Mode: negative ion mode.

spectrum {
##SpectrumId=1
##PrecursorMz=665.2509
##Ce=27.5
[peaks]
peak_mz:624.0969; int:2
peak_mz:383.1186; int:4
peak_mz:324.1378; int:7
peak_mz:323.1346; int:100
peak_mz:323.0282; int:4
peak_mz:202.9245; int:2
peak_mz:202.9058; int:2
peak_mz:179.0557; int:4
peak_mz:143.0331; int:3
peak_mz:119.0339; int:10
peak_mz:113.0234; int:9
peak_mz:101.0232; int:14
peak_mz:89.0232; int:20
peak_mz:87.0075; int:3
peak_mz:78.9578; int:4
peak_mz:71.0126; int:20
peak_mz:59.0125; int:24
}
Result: Candidate ion formulas, none certain: C26H41N4O16- (score 0.11, explains 78%).

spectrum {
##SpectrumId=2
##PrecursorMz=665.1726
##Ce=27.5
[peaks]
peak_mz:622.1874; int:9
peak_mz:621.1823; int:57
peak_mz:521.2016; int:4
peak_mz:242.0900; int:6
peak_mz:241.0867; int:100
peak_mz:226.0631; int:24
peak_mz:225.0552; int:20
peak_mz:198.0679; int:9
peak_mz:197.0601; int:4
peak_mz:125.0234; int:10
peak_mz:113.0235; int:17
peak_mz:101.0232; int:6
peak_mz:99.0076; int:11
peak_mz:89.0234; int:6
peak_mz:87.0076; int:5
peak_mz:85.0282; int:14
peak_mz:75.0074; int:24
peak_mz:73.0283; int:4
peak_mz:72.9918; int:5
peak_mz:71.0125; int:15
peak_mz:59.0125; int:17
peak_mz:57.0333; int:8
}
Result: Best ion formula, uncertain: C30H33O17-. The call may need more than this one scan. (p = 0.51).
Peaks:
- 225.0552 = C14H9O3-
- 226.0631 = C14H10O3-•
- 241.0867 = C15H13O3-
- 621.1823 = C29H33O15- loss of CO2

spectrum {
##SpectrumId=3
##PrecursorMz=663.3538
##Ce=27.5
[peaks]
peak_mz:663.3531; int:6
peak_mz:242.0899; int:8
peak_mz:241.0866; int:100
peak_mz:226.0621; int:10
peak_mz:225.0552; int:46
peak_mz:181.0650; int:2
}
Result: Unknown.

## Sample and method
Study organism: Indigofera bungeana
MS platform: Q Exactive
Title: Reference metabolome of Indigofera bungeana, several tissues, redundant spectra removed
